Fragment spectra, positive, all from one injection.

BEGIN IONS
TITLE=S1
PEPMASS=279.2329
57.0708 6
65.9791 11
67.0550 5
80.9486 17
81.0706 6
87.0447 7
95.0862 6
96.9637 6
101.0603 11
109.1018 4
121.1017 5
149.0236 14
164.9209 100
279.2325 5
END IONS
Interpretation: Ion formula probably C18H31O2+. Much of the strong signal is not assigned to this ion. The spectrum may be mixed. Elutes at 1988 s. CE 27.5.

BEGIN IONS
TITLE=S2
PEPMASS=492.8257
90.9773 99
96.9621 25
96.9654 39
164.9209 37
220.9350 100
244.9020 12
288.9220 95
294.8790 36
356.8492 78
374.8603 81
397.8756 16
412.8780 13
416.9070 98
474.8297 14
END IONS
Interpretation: Likely inorganic or metal-containing ion. Estimated probability 0.80. Elutes at 1988 s. CE 27.5.

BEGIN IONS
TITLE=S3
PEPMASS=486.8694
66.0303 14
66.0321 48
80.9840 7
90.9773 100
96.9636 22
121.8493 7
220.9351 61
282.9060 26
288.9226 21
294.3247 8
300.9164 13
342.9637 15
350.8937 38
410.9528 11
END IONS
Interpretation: Likely inorganic or metal-containing ion. Estimated probability 0.80. Elutes at 1989 s. CE 27.5.

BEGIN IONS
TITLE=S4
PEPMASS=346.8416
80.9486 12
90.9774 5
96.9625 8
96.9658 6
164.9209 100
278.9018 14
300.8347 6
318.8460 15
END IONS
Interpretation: Likely inorganic or metal-containing ion. Estimated probability 0.80. The spectrum may be mixed. Elutes at 1989 s. CE 27.5.

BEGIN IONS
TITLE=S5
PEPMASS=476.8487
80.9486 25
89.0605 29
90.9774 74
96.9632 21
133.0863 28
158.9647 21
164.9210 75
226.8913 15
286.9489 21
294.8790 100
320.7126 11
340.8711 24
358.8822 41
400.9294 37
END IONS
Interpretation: Likely inorganic or metal-containing ion. Estimated probability 0.80. Elutes at 1991 s. CE 27.5.

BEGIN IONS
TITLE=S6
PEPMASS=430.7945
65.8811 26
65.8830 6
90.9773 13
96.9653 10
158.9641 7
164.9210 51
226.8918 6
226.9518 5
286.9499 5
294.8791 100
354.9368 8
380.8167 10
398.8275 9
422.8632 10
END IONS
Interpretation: Likely inorganic or metal-containing ion. Estimated probability 0.80. The spectrum may be mixed. Elutes at 1994 s. CE 27.5.

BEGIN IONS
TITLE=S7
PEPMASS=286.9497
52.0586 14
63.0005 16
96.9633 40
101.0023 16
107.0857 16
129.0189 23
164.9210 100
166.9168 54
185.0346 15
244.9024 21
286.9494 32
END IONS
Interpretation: Likely inorganic or metal-containing ion. Estimated probability 0.80. The spectrum may be mixed. Elutes at 1994 s. CE 27.5.

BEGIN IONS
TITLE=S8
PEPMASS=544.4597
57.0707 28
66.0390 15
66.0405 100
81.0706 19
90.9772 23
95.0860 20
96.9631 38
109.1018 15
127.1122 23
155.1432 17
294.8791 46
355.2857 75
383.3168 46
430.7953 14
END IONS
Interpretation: Ion formula C31H62NO6+; adduct and structure open. A better scan would help confirm this. Much of the strong signal is not assigned to this ion. Elutes at 1994 s. CE 27.5.

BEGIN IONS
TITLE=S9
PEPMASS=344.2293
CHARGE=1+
57.9333 10
87.0809 9 C5H11O+
89.0605 100 C4H9O2+ from *CCOCCO
96.9643 82
130.0867 10
133.0864 56 C6H13O3+ from *CCOCCOCCO
177.1126 13 C8H17O4+ from *CCOCCOCCOCCO
177.1595 10
241.2365 39
273.2279 12
309.9050 12
327.2010 16
END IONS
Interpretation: [M+NH4]+ of C14H30O8, probably heptaethylene glycol, OCCOCCOCCOCCOCCOCCOCCO. A better scan would help confirm this. Estimated probability 0.73. Elutes at 1994 s. CE 27.5.
Candidates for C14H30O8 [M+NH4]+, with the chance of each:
- heptaethylene glycol, OCCOCCOCCOCCOCCOCCOCCO: 73%
- not listed: 27%

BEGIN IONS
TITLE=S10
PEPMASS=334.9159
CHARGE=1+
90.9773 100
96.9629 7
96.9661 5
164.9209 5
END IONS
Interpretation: Likely inorganic or metal-containing ion. Estimated probability 0.80. Elutes at 1996 s. CE 27.5.

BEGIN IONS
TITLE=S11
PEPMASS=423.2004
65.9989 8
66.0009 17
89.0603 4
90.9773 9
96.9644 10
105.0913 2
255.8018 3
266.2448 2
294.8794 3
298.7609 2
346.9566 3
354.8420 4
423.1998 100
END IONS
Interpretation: Ion formula C20H32NaO8+; adduct and structure open. Another ion of the same compound would help confirm this. Elutes at 1997 s. CE 27.5.

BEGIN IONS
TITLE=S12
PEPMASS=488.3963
57.0708 63 C4H9+
67.0551 10 C5H7+
67.8891 9
90.9773 15
96.9643 29
109.1016 13 C8H13+
127.1120 70 C8H15O+
145.1226 18 C8H17O2+
164.9209 11
215.1281 15 C11H19O4+
294.8784 18
313.2746 23 C19H37O3+
327.2535 100 C19H35O4+
352.8456 20
END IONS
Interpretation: Ion formula probably C27H54NO6+. Elutes at 2002 s. CE 27.5.

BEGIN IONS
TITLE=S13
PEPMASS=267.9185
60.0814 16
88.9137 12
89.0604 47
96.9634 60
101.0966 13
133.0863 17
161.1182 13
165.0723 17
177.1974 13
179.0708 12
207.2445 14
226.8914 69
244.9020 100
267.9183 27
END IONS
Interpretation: Low-mass fragments fit 60.0814 C3H10N+. Formula: undetermined. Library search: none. The spectrum may be mixed. Elutes at 2004 s. CE 27.5.

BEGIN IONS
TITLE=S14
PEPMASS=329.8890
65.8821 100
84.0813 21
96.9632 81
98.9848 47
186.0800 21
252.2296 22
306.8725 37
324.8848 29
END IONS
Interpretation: Likely inorganic or metal-containing ion. Estimated probability 0.65. Elutes at 2005 s. CE 27.5.

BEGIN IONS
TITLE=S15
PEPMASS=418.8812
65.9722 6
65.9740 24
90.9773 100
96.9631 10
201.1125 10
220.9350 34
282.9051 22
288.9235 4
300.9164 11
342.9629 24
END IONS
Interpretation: Likely inorganic or metal-containing ion. Estimated probability 0.80. Elutes at 2006 s. CE 27.5.

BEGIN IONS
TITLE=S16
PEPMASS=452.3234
89.0604 95 C4H9O2+
96.9625 42
96.9657 31
107.9674 23
133.0863 21 C6H13O3+
145.1226 88 C8H17O2+
155.0707 92 C8H11O3+
157.0865 26 C8H13O3+
163.1332 100 C8H19O3+
217.1079 20 C10H17O5+
255.1601 26
278.2798 16
317.1969 40
346.6538 18
END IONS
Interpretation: [M+NH4]+ of C22H42O8; best candidate, uncertain: Bis[2-(2-butoxyethoxy)ethyl] hexandioate, CCCCOCCOCCOC(=O)CCCCC(=O)OCCOCCOCCCC. A better scan would help confirm this. Estimated probability 0.67. Elutes at 2008 s. CE 27.5.
Candidates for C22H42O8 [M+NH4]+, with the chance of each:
- Bis[2-(2-butoxyethoxy)ethyl] hexandioate, CCCCOCCOCCOC(=O)CCCCC(=O)OCCOCCOCCCC: 67%
- not listed: 33%

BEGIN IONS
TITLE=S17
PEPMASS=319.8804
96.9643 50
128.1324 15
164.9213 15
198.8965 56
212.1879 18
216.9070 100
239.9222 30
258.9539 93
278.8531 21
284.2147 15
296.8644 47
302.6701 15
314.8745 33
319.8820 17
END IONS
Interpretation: Likely inorganic or metal-containing ion. Estimated probability 0.80. Elutes at 2008 s. CE 27.5.

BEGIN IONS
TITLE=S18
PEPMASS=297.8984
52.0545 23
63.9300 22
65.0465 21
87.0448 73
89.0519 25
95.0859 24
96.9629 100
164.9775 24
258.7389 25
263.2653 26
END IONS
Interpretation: Low-mass fragments fit 95.0859 C7H11+, 87.0448 C4H7O2+. Formula: undetermined. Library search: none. The spectrum may be mixed. Elutes at 2010 s. CE 27.5.

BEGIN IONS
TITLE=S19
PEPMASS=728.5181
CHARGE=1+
83.0863 12 C6H11+
89.0605 69 C4H9O2+
95.0861 8 C7H11+
107.0709 8 C4H11O3+
107.0861 21 C8H11+
109.1018 10 C8H13+
121.1018 20 C9H13+
133.0863 62 C6H13O3+
135.1172 100 C10H15+
149.1176 12 C7H17O3+
149.1330 16 C11H17+
177.1128 16 C8H17O4+
191.1799 22 C14H23+
239.1496 8 C10H23O6+
END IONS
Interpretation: Ion formula probably C36H74NO13+. This spectrum alone may not be enough to confirm it. Estimated probability 0.81. Elutes at 2012 s. CE 27.5.
Candidates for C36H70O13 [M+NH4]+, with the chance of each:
- CCCCCCCCCC(=O)OCCOCCOCCOCCOCCOCCOCCOCCOCCOCCOC(=O)CCCCC: 12%
- CCCCC(CC)C(=O)OCCOCCOCCOCCOCCOCCOCCOCCOCCOCCOC(=O)C(CC)CCCC: 8%
- CCCCCCCC(=O)OCCOCCOCCOCCOCCOCCOCCOCCOCCOCCOC(=O)C(CC)CCCC: 4%
- not listed: 76%

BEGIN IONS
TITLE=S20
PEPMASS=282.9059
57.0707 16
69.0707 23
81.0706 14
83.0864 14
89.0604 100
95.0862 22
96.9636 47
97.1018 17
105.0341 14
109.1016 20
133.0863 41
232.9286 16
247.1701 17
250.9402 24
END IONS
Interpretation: Low-mass fragments fit 81.0706 C6H9+. Formula: undetermined. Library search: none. The spectrum may be mixed. Elutes at 2014 s. CE 27.5.

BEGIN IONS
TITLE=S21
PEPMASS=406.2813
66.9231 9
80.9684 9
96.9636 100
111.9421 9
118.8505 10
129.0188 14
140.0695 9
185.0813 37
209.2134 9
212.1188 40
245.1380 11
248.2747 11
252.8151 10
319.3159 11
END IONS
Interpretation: Ion formula C20H40NO7+; adduct and structure open. A better scan would help confirm this. Much of the strong signal is not assigned to this ion. Elutes at 2014 s. CE 27.5.

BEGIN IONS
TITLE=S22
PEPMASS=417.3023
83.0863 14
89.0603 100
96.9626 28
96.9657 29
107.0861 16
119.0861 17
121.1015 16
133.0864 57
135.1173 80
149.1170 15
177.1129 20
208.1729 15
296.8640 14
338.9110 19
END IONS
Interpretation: Low-mass fragments fit 135.1173 C10H15+, 133.0864 C6H13O3+, 121.1015 C9H13+, 119.0861 C9H11+, 107.0861 C8H11+, 89.0603 C4H9O2+. Often a marker: 133.0864 (polyethylene glycol unit), 89.0603 (polyethylene glycol unit); isomers are possible. Formula: undetermined. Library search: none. Elutes at 2016 s. CE 27.5.

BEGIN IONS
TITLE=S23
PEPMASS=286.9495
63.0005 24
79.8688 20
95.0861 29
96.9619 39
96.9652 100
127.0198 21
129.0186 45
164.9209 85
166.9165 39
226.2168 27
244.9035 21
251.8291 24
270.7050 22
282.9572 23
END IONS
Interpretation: Likely inorganic or metal-containing ion. Estimated probability 0.65. The spectrum may be mixed. Elutes at 2016 s. CE 27.5.

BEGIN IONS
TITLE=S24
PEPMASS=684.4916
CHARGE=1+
66.0142 9
66.0162 13
69.0707 12 C5H9+
83.0863 12 C6H11+
89.0604 61 C4H9O2+
107.0861 18 C8H11+
121.1016 26 C9H13+
133.0863 59 C6H13O3+
135.1172 100 C10H15+
149.1176 11 C7H17O3+
149.1329 13 C11H17+
177.1124 17 C8H17O4+
191.1799 20 C14H23+
239.1493 9 C10H23O6+
END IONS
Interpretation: Ion formula probably C34H70NO12+. Estimated probability 0.70. Elutes at 2017 s. CE 27.5.
Candidates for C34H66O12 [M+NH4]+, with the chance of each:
- CC(C)CC(C)(C#CC(C)(CC(C)C)OCCOCCOCCOCCOCCO)OCCOCCOCCOCCOCCO: 21%
- not listed: 79%

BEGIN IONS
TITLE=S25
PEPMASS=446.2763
83.0865 51 C6H11+
96.9651 85
101.0604 26 C5H9O2+
111.0446 41 C6H7O2+
129.0549 95 C6H9O3+
147.0657 88 C6H11O4+
178.7982 24
183.1022 54 C10H15O3+
183.2109 23 C13H27+
201.1124 100 C10H17O4+
211.1334 75 C12H19O3+
229.1436 33 C12H21O4+
257.0112 25
283.1906 29 C16H27O4+
END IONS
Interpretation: Likely formula C22H36O8 ([M+NH4]+, ion C22H40NO8+). Estimated probability 0.77. Elutes at 2018 s. CE 27.5.
Candidates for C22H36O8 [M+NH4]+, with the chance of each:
- O=C1CCCCC(=O)OCCCCOC(=O)CCCCC(=O)OCCCCCCO1 (in silico): 10%
- CC1(C)COC(=O)CCCCC(=O)OCC(C)(C)COC(=O)CCCCC(=O)OC1: 6%
- not listed: 84%

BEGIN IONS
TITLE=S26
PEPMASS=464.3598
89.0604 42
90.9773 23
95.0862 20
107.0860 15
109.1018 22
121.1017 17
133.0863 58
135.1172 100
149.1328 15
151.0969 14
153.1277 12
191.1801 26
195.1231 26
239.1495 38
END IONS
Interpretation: Formula candidates: C24H50NO7+ 0.60. Top candidate: [M+NH4]+ of C24H46O7. If C24H50NO7+: fragment formulas: 239.1495 C10H23O6+, 195.1231 C8H19O5+, 191.1801 C14H23+, 153.1277 C10H17O+, 151.0969 C6H15O4+, 149.1328 C11H17+, 135.1172 C10H15+, 121.1017 C9H13+, 109.1018 C8H13+, 107.0860 C8H11+, 95.0862 C7H11+. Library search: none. Elutes at 2020 s. CE 27.5.

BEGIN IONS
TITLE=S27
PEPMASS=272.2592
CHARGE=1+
57.0708 5 C4H9+
58.0660 10 C3H8N+
71.0863 3 C5H11+
81.0705 1 C6H9+
85.1019 1 C6H13+
90.9773 3
96.9630 3
104.0712 21 C4H10NO2+
111.0445 1
123.1172 1 C9H15+
195.1382 2
237.1860 1
254.2476 1
272.2589 100 C16H34NO2+ (precursor)
END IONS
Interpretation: Likely 2-(Dodecyldimethylammonio)acetate, CCCCCCCCCCCC[N+](C)(C)CC(=O)[O-] or a close isomer (C16H33NO2, [M+H]+). Estimated probability 0.72. Elutes at 2020 s. CE 27.5.
Candidates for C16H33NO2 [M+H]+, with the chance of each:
- 2-(Dodecyldimethylammonio)acetate, CCCCCCCCCCCC[N+](C)(C)CC(=O)[O-]: 72%
- not listed: 28%

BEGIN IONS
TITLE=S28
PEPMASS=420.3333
89.0604 23
90.9773 38
95.0862 29 C7H11+
96.9628 24
109.1018 17 C8H13+
121.1016 23 C9H13+
133.0865 22
135.1172 100 C10H15+
151.0968 16 C6H15O4+
153.1278 17 C10H17O+
191.1800 19 C14H23+
195.1232 66 C8H19O5+
318.8465 17
360.8927 18
END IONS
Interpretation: Likely formula C22H42O6 ([M+NH4]+, ion C22H46NO6+). A better scan would help confirm this. Estimated probability 0.85. Elutes at 2020 s. CE 27.5.

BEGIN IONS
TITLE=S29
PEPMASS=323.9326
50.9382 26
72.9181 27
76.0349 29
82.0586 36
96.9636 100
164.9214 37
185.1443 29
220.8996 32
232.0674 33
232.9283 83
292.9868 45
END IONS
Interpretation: Likely inorganic or metal-containing ion. Estimated probability 0.65. Elutes at 2020 s. CE 27.5.

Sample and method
Organism or sample type: Homo sapiens
Acquired on: Thermo Q Exactive Orbitrap
Sample metadata: clinical group: healthy; material: adipose tissue; extract: acetonitrile phase (polar lipids); extraction phase: ACN; sample source: Gluteal WAT; chromatography: Reversed phase; Thermo Accucore C18 (150 x 2.1mm,2.6um)
Data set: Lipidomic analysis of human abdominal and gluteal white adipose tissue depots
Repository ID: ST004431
